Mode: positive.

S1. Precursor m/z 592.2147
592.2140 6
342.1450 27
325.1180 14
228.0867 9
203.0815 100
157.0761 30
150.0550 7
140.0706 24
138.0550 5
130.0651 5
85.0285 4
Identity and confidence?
By mass alone: 157.0761 C10H9N2+, 140.0706 C7H10NO2+, 130.0651 C9H8N+. Formula candidates: C27H34N3O12+ (score 0.09, explains 100%). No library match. tR 2.3 min.

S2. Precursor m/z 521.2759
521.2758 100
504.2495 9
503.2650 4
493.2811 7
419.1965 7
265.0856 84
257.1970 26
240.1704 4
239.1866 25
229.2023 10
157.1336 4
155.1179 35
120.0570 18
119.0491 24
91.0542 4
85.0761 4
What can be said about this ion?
Best ion formula, uncertain: C29H37N4O5+. tR 2.4 min.
Peaks: m/z 521.2758 C29H37N4O5+ (precursor); m/z 504.2495 C29H34N3O5+ (NH3 lost); m/z 503.2650 C29H35N4O4+ (H2O lost); m/z 493.2811 C28H37N4O4+ (CO lost); m/z 419.1965 C25H27N2O4+; m/z 265.0856 C17H13O3+; m/z 257.1970 C12H25N4O2+; m/z 240.1704 C12H22N3O2+; m/z 239.1866 C12H23N4O+; m/z 229.2023 C11H25N4O+; m/z 157.1336 C8H17N2O+; m/z 155.1179 C8H15N2O+; m/z 120.0570 C8H8O+•; m/z 119.0491 C8H7O+; m/z 91.0542 C7H7+; m/z 85.0761 C4H9N2+

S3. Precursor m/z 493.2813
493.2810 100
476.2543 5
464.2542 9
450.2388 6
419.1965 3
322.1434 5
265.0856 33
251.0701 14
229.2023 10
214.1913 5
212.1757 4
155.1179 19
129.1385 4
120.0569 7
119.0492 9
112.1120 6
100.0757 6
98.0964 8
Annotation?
Tentatively O=C1C2c3cc(ccc3OC2c2ccc(O)cc2)C2CC(O)=NCCCN1CCCCNCCCN2 or a related isomer (C28H36N4O4, [M+H]+). Class: 2-arylbenzofuran flavonoids. tR 2.4 min.
Candidates for C28H36N4O4 [M+H]+, with the chance of each: O=C1C2c3cc(ccc3OC2c2ccc(O)cc2)C2CC(O)=NCCCN1CCCCNCCCN2 0.35; O=C1CC2NCCCNCCCCN(CCCN1)C(=O)C=Cc1ccc(O)c(c1)Oc1ccc2cc1 0.12; O=C1CC2NCCCNCCCCN(CCCN1)C(=O)C1c3c(cccc32)OC1c1ccc(O)cc1 0.11; O=C1CC2NCCCCNCCCN(CCCN1)C(=O)C1c3cc2ccc3OC1c1ccc(O)cc1 0.06; something else 0.36
Peaks: m/z 493.2810 C28H37N4O4+ (precursor); m/z 476.2543 C28H34N3O4+ (NH3 lost); m/z 464.2542 C27H34N3O4+ (CH3N lost); m/z 450.2388 C26H32N3O4+ (C2H5N lost); m/z 419.1965 C25H27N2O4+ (C3H10N2 lost); m/z 322.1434 C20H20NO3+; m/z 265.0856 C17H13O3+; m/z 251.0701 C16H11O3+; m/z 229.2023 C11H25N4O+; m/z 214.1913 C11H24N3O+; m/z 212.1757 C11H22N3O+; m/z 155.1179 C8H15N2O+; m/z 129.1385 C7H17N2+; m/z 120.0569 C8H8O+•; m/z 119.0492 C8H7O+; m/z 112.1120 C7H14N+; m/z 100.0757 C5H10NO+; m/z 98.0964 C6H12N+

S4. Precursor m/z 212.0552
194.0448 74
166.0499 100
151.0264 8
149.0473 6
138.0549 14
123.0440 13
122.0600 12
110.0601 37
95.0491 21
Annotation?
[M+H]+ of C9H9NO5, probably DIMBOA, COc1ccc2c(c1)OC(O)C(=O)N2O. Class: Benzoxazines. tR 2.4 min.
Candidates for C9H9NO5 [M+H]+, with the chance of each: DIMBOA, COc1ccc2c(c1)OC(O)C(=O)N2O 0.80; something else 0.20
Peaks: m/z 194.0448 C9H8NO4+ (H2O lost); m/z 166.0499 C8H8NO3+ (CH2O2 lost); m/z 138.0549 C7H8NO2+ (C2H2O3 lost); m/z 123.0440 C7H7O2+ (C2H3NO3 lost); m/z 122.0600 C7H8NO+ (C2H2O4 lost); m/z 110.0601 C6H8NO+; m/z 95.0491 C6H7O+

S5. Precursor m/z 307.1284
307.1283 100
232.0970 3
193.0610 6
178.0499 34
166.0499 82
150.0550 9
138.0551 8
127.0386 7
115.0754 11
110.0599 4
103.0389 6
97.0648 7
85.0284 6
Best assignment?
Formula candidates: C15H19N2O5+ (score 0.88, explains 95%). If right, neutral C15H18N2O5, [M+H]+. Assuming C15H19N2O5+: fragments: 232.0970 C13H14NO3+, 193.0610 C9H9N2O3+, 178.0499 C9H8NO3+, 166.0499 C8H8NO3+, 150.0550 C8H8NO2+, 138.0551 C7H8NO2+, 127.0386 C6H7O3+, 115.0754 C6H11O2+, 110.0599 C6H8NO+, 103.0389 C4H7O3+, 97.0648 C6H9O+, 85.0284 C4H5O2+. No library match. tR 2.4 min.

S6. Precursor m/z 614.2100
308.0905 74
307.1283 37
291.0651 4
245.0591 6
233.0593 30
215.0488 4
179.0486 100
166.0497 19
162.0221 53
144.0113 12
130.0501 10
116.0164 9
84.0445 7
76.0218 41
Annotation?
Best ion formula, uncertain: C25H36N5O11S+. Class: Carboxylic acids and derivatives. tR 2.4 min.
Peaks: m/z 307.1283 C15H19N2O5+; m/z 166.0497 C8H8NO3+; m/z 162.0221 C5H8NO3S+; m/z 144.0113 C5H6NO2S+; m/z 130.0501 C5H8NO3+; m/z 116.0164 C4H6NOS+; m/z 84.0445 C4H6NO+; m/z 76.0218 C2H6NS+

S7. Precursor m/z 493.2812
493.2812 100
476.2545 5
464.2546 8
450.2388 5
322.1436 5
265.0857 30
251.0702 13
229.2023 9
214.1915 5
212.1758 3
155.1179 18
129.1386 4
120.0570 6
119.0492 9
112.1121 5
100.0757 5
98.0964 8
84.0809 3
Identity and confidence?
Tentatively O=C1C2c3cc(ccc3OC2c2ccc(O)cc2)C2CC(O)=NCCCN1CCCCNCCCN2 or a related isomer (C28H36N4O4, [M+H]+). Class: 2-arylbenzofuran flavonoids. tR 2.5 min.
Candidates for C28H36N4O4 [M+H]+, with the chance of each: O=C1C2c3cc(ccc3OC2c2ccc(O)cc2)C2CC(O)=NCCCN1CCCCNCCCN2 0.35; O=C1CC2NCCCNCCCCN(CCCN1)C(=O)C=Cc1ccc(O)c(c1)Oc1ccc2cc1 0.12; O=C1CC2NCCCNCCCCN(CCCN1)C(=O)C1c3c(cccc32)OC1c1ccc(O)cc1 0.11; O=C1CC2NCCCCNCCCN(CCCN1)C(=O)C1c3cc2ccc3OC1c1ccc(O)cc1 0.06; something else 0.36
Peaks: m/z 493.2812 C28H37N4O4+ (precursor); m/z 476.2545 C28H34N3O4+ (NH3 lost); m/z 464.2546 C27H34N3O4+ (CH3N lost); m/z 450.2388 C26H32N3O4+ (C2H5N lost); m/z 322.1436 C20H20NO3+; m/z 265.0857 C17H13O3+; m/z 251.0702 C16H11O3+; m/z 229.2023 C11H25N4O+; m/z 214.1915 C11H24N3O+; m/z 212.1758 C11H22N3O+; m/z 155.1179 C8H15N2O+; m/z 129.1386 C7H17N2+; m/z 120.0570 C8H8O+•; m/z 119.0492 C8H7O+; m/z 112.1121 C7H14N+; m/z 100.0757 C5H10NO+; m/z 98.0964 C6H12N+; m/z 84.0809 C5H10N+

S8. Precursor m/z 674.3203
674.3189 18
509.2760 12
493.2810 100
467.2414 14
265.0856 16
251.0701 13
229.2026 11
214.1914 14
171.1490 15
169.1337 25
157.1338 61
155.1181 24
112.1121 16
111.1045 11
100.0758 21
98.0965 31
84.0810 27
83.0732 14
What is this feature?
By mass alone: 169.1337 C9H17N2O+, 157.1338 C8H17N2O+, 155.1181 C8H15N2O+, 112.1121 C7H14N+, 100.0758 C5H10NO+, 98.0965 C6H12N+, 84.0810 C5H10N+. Formula: undetermined. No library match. tR 2.5 min.

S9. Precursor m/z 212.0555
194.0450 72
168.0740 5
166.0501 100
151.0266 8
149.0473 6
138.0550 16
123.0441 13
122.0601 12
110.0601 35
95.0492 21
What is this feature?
[M+H]+ of C9H9NO5, probably DIMBOA, COc1ccc2c(c1)OC(O)C(=O)N2O. Class: Benzoxazines. tR 2.5 min.
Candidates for C9H9NO5 [M+H]+, with the chance of each: DIMBOA, COc1ccc2c(c1)OC(O)C(=O)N2O 0.80; something else 0.20
Peaks: m/z 194.0450 C9H8NO4+ (H2O lost); m/z 166.0501 C8H8NO3+ (CH2O2 lost); m/z 138.0550 C7H8NO2+ (C2H2O3 lost); m/z 123.0441 C7H7O2+ (C2H3NO3 lost); m/z 122.0601 C7H8NO+ (C2H2O4 lost); m/z 110.0601 C6H8NO+; m/z 95.0492 C6H7O+

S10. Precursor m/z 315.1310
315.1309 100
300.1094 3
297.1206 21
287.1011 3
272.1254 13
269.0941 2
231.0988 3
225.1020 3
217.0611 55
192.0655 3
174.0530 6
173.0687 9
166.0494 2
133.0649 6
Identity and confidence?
Ion C15H20N2NaO4+, likely [M+Na]+ of C15H20N2O4; structure open. Class: Benzene and substituted derivatives. tR 2.5 min.
Candidates for C15H20N2O4 [M+Na]+, with the chance of each: 4-(n-acetylamino)-3-[n-(2-ethylbutanoylamino)]benzoic acid, CCC(CC)C(=O)Nc1cc(C(=O)O)ccc1NC(C)=O 0.38; something else 0.62
Peaks: m/z 315.1309 C15H20N2NaO4+ (precursor); m/z 297.1206 C15H18N2NaO3+ (H2O lost); m/z 287.1011 C13H16N2NaO4+ (C2H4 lost); m/z 272.1254 C14H19NNaO3+ (HNCO lost); m/z 231.0988 C12H16NaO3+ (C3H4N2O lost); m/z 225.1020 C14H13N2O+ (CH7NaO3 lost); m/z 217.0611 C11H9N2O3+ (C4H11NaO lost); m/z 192.0655 C10H10NO3+; m/z 174.0530 C8H9NNaO2+; m/z 173.0687 C8H10N2NaO+; m/z 166.0494 C8H8NO3+; m/z 133.0649 C9H9O+

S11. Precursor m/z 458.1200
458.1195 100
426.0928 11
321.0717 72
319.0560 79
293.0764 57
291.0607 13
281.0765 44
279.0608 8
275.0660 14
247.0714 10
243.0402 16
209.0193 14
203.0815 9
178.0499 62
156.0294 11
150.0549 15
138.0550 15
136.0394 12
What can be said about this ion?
Neutral losses: CH4O to 426.0928. By mass alone: 156.0294 C6H6NO4+, 138.0550 C7H8NO2+. Formula candidates: C21H20N3O9+ (score 0.37, explains 100%). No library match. tR 2.6 min.

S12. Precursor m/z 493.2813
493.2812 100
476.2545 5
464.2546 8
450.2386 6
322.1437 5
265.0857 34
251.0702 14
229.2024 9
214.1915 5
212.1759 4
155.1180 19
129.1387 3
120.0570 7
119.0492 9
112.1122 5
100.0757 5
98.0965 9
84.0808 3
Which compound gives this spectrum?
Tentatively O=C1C2c3cc(ccc3OC2c2ccc(O)cc2)C2CC(O)=NCCCN1CCCCNCCCN2 or a related isomer (C28H36N4O4, [M+H]+). Class: 2-arylbenzofuran flavonoids. tR 2.6 min.
Candidates for C28H36N4O4 [M+H]+, with the chance of each: O=C1C2c3cc(ccc3OC2c2ccc(O)cc2)C2CC(O)=NCCCN1CCCCNCCCN2 0.35; O=C1CC2NCCCNCCCCN(CCCN1)C(=O)C=Cc1ccc(O)c(c1)Oc1ccc2cc1 0.12; O=C1CC2NCCCNCCCCN(CCCN1)C(=O)C1c3c(cccc32)OC1c1ccc(O)cc1 0.11; O=C1CC2NCCCCNCCCN(CCCN1)C(=O)C1c3cc2ccc3OC1c1ccc(O)cc1 0.06; something else 0.36
Peaks: m/z 493.2812 C28H37N4O4+ (precursor); m/z 476.2545 C28H34N3O4+ (NH3 lost); m/z 464.2546 C27H34N3O4+ (CH3N lost); m/z 450.2386 C26H32N3O4+ (C2H5N lost); m/z 322.1437 C20H20NO3+; m/z 265.0857 C17H13O3+; m/z 251.0702 C16H11O3+; m/z 229.2024 C11H25N4O+; m/z 214.1915 C11H24N3O+; m/z 212.1759 C11H22N3O+; m/z 155.1180 C8H15N2O+; m/z 129.1387 C7H17N2+; m/z 120.0570 C8H8O+•; m/z 119.0492 C8H7O+; m/z 112.1122 C7H14N+; m/z 100.0757 C5H10NO+; m/z 98.0965 C6H12N+; m/z 84.0808 C5H10N+

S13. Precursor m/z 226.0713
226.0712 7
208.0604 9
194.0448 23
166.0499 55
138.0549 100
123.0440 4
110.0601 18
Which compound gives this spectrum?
Tentatively HDMBOA, COc1ccc2c(c1)OC(O)C(=O)N2OC (C10H11NO5, [M+H]+). tR 2.6 min.
Candidates for C10H11NO5 [M+H]+, with the chance of each: HDMBOA, COc1ccc2c(c1)OC(O)C(=O)N2OC 0.65; COC(=O)C(=O)Nc1cc(OC)ccc1O (in silico) 0.03; something else 0.32
Peaks: m/z 226.0712 C10H12NO5+ (precursor); m/z 208.0604 C10H10NO4+ (H2O lost); m/z 194.0448 C9H8NO4+ (CH4O lost); m/z 166.0499 C8H8NO3+ (C2H4O2 lost); m/z 138.0549 C7H8NO2+ (C3H4O3 lost); m/z 123.0440 C7H7O2+; m/z 110.0601 C6H8NO+

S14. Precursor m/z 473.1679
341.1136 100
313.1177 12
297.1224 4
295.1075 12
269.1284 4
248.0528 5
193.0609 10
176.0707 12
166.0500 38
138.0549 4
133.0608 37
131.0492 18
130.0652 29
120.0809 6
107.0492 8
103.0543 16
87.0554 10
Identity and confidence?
By mass alone: 130.0652 C9H8N+, 120.0809 C8H10N+, 107.0492 C7H7O+, 103.0543 C8H7+, 87.0554 C3H7N2O+. Formula: undetermined. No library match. tR 2.6 min.

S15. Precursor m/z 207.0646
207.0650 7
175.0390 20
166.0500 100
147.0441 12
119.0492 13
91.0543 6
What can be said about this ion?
[M+H-H2O]+ of C11H12O5, probably Sinapic acid, COc1cc(C=CC(=O)O)cc(OC)c1O. Some main peaks are unassigned, so the spectrum may be mixed. tR 2.6 min.

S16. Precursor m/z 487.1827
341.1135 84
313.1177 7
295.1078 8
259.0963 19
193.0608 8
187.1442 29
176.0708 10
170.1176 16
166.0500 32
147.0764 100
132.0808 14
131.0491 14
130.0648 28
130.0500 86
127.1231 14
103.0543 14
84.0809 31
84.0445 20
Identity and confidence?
Ion C23H27N4O8+, likely [M+H]+ of C23H26N4O8; structure open. Class: Carboxylic acids and derivatives. tR 2.7 min.
Candidates for C23H26N4O8 [M+H]+, with the chance of each: NC(=O)CCC(NC(=O)C(Cc1ccccc1)N=CC=C1C=C(C(=O)O)NC(C(=O)O)C1)C(=O)O (in silico) 0.06; NC(=O)CCC(NC(=O)C1=CC(=CC=NC(Cc2ccccc2)C(=O)O)CC(C(=O)O)N1)C(=O)O (in silico) 0.05; something else 0.89
Peaks: m/z 341.1135 C18H17N2O5+; m/z 313.1177 C17H17N2O4+; m/z 295.1078 C17H15N2O3+; m/z 259.0963 C15H15O4+; m/z 193.0608 C9H9N2O3+; m/z 187.1442 C9H19N2O2+; m/z 176.0708 C10H10NO2+; m/z 170.1176 C9H16NO2+; m/z 166.0500 C8H8NO3+; m/z 147.0764 C5H11N2O3+; m/z 132.0808 C9H10N+; m/z 131.0491 C9H7O+; m/z 130.0648 C9H8N+; m/z 130.0500 C5H8NO3+; m/z 127.1231 C7H15N2+; m/z 103.0543 C8H7+; m/z 84.0809 C5H10N+; m/z 84.0445 C4H6NO+

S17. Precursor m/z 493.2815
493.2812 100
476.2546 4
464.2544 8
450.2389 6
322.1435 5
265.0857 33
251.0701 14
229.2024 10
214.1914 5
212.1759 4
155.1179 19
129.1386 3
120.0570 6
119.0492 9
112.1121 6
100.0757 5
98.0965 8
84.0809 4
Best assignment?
Tentatively O=C1C2c3cc(ccc3OC2c2ccc(O)cc2)C2CC(O)=NCCCN1CCCCNCCCN2 or a related isomer (C28H36N4O4, [M+H]+). Class: 2-arylbenzofuran flavonoids. tR 2.7 min.
Candidates for C28H36N4O4 [M+H]+, with the chance of each: O=C1C2c3cc(ccc3OC2c2ccc(O)cc2)C2CC(O)=NCCCN1CCCCNCCCN2 0.35; O=C1CC2NCCCNCCCCN(CCCN1)C(=O)C=Cc1ccc(O)c(c1)Oc1ccc2cc1 0.12; O=C1CC2NCCCNCCCCN(CCCN1)C(=O)C1c3c(cccc32)OC1c1ccc(O)cc1 0.11; O=C1CC2NCCCCNCCCN(CCCN1)C(=O)C1c3cc2ccc3OC1c1ccc(O)cc1 0.06; something else 0.36
Peaks: m/z 493.2812 C28H37N4O4+ (precursor); m/z 476.2546 C28H34N3O4+ (NH3 lost); m/z 464.2544 C27H34N3O4+ (CH3N lost); m/z 450.2389 C26H32N3O4+ (C2H5N lost); m/z 322.1435 C20H20NO3+; m/z 265.0857 C17H13O3+; m/z 251.0701 C16H11O3+; m/z 229.2024 C11H25N4O+; m/z 214.1914 C11H24N3O+; m/z 212.1759 C11H22N3O+; m/z 155.1179 C8H15N2O+; m/z 129.1386 C7H17N2+; m/z 120.0570 C8H8O+•; m/z 119.0492 C8H7O+; m/z 112.1121 C7H14N+; m/z 100.0757 C5H10NO+; m/z 98.0965 C6H12N+; m/z 84.0809 C5H10N+

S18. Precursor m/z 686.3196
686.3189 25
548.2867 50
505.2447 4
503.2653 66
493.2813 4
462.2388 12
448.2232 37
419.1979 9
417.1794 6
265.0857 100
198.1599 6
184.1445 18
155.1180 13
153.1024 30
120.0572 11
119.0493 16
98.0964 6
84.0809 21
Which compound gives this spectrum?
By mass alone: 155.1180 C8H15N2O+, 153.1024 C8H13N2O+, 98.0964 C6H12N+, 84.0809 C5H10N+. Formula candidates: C37H44N5O8+ (score 0.08, explains 100%). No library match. tR 2.7 min.

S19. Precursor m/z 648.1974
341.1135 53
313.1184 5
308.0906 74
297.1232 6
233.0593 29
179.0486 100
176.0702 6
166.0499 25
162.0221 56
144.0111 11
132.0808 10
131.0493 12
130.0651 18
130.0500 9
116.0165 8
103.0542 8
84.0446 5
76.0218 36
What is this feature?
By mass alone: 132.0808 C9H10N+, 130.0651 C9H8N+, 130.0500 C5H8NO3+, 103.0542 C8H7+, 84.0446 C4H6NO+. Formula: undetermined. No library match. tR 2.7 min.

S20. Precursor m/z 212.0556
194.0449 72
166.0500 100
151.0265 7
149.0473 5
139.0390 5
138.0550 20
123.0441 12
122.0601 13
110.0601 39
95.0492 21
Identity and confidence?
[M+H]+ of C9H9NO5, probably DIMBOA, COc1ccc2c(c1)OC(O)C(=O)N2O. Class: Benzoxazines. tR 2.7 min.
Candidates for C9H9NO5 [M+H]+, with the chance of each: DIMBOA, COc1ccc2c(c1)OC(O)C(=O)N2O 0.80; something else 0.20
Peaks: m/z 194.0449 C9H8NO4+ (H2O lost); m/z 166.0500 C8H8NO3+ (CH2O2 lost); m/z 139.0390 C7H7O3+ (C2H3NO2 lost); m/z 138.0550 C7H8NO2+ (C2H2O3 lost); m/z 123.0441 C7H7O2+ (C2H3NO3 lost); m/z 122.0601 C7H8NO+ (C2H2O4 lost); m/z 110.0601 C6H8NO+; m/z 95.0492 C6H7O+

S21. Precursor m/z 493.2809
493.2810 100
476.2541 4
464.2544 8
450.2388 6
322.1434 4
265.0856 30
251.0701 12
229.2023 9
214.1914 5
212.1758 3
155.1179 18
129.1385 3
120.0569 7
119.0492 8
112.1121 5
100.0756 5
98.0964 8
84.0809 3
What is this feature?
Tentatively O=C1C2c3cc(ccc3OC2c2ccc(O)cc2)C2CC(O)=NCCCN1CCCCNCCCN2 or a related isomer (C28H36N4O4, [M+H]+). Class: 2-arylbenzofuran flavonoids. tR 2.8 min.
Candidates for C28H36N4O4 [M+H]+, with the chance of each: O=C1C2c3cc(ccc3OC2c2ccc(O)cc2)C2CC(O)=NCCCN1CCCCNCCCN2 0.35; O=C1CC2NCCCNCCCCN(CCCN1)C(=O)C=Cc1ccc(O)c(c1)Oc1ccc2cc1 0.12; O=C1CC2NCCCNCCCCN(CCCN1)C(=O)C1c3c(cccc32)OC1c1ccc(O)cc1 0.11; O=C1CC2NCCCCNCCCN(CCCN1)C(=O)C1c3cc2ccc3OC1c1ccc(O)cc1 0.06; something else 0.36
Peaks: m/z 493.2810 C28H37N4O4+ (precursor); m/z 476.2541 C28H34N3O4+ (NH3 lost); m/z 464.2544 C27H34N3O4+ (CH3N lost); m/z 450.2388 C26H32N3O4+ (C2H5N lost); m/z 322.1434 C20H20NO3+; m/z 265.0856 C17H13O3+; m/z 251.0701 C16H11O3+; m/z 229.2023 C11H25N4O+; m/z 214.1914 C11H24N3O+; m/z 212.1758 C11H22N3O+; m/z 155.1179 C8H15N2O+; m/z 129.1385 C7H17N2+; m/z 120.0569 C8H8O+•; m/z 119.0492 C8H7O+; m/z 112.1121 C7H14N+; m/z 100.0756 C5H10NO+; m/z 98.0964 C6H12N+; m/z 84.0809 C5H10N+

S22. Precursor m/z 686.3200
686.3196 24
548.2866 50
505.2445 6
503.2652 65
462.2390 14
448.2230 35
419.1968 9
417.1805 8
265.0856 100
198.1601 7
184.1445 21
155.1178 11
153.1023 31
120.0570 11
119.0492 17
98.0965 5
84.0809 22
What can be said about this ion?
By mass alone: 153.1023 C8H13N2O+, 98.0965 C6H12N+, 84.0809 C5H10N+. Formula: undetermined. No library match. tR 2.8 min.

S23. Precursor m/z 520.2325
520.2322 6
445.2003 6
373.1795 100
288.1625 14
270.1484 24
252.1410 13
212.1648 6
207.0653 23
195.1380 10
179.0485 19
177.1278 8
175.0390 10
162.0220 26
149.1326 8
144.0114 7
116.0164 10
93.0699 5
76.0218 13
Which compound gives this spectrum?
Ion C22H38N3O9S+, likely [M+H]+ of C22H37N3O9S; structure open. Class: Carboxylic acids and derivatives. tR 2.8 min.
Peaks: m/z 520.2322 C22H38N3O9S+ (precursor); m/z 445.2003 C20H33N2O7S+ (C2H5NO2 lost); m/z 373.1795 C17H29N2O5S+; m/z 288.1625 C14H26NO3S+; m/z 252.1410 C14H22NOS+; m/z 212.1648 C12H22NO2+; m/z 207.0653 C11H11O4+; m/z 195.1380 C12H19O2+; m/z 177.1278 C12H17O+; m/z 175.0390 C10H7O3+; m/z 162.0220 C5H8NO3S+; m/z 149.1326 C11H17+; m/z 144.0114 C5H6NO2S+; m/z 116.0164 C4H6NOS+; m/z 93.0699 C7H9+; m/z 76.0218 C2H6NS+

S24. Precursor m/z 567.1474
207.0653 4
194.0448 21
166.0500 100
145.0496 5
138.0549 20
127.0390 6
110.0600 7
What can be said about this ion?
By mass alone: 138.0549 C7H8NO2+, 127.0390 C6H7O3+, 110.0600 C6H8NO+. Formula candidates: C24H27N2O14+ (score 0.09, explains 97%). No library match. tR 2.8 min.

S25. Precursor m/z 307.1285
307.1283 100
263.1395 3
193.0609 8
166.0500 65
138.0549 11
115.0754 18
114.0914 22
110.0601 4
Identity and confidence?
Formula candidates: C15H19N2O5+ (score 0.85, explains 100%). If right, neutral C15H18N2O5, [M+H]+. Assuming C15H19N2O5+: fragment formulas: 263.1395 C14H19N2O3+, 193.0609 C9H9N2O3+, 166.0500 C8H8NO3+, 138.0549 C7H8NO2+, 115.0754 C6H11O2+, 114.0914 C6H12NO+, 110.0601 C6H8NO+. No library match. tR 2.8 min.

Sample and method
Species: Zea mays, Bacillus subtilis
Instrument: Q-Exactive
Preparation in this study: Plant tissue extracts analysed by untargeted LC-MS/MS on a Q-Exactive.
This injection: material: sprout; time: time point T4
Title: Corn Time Laps II
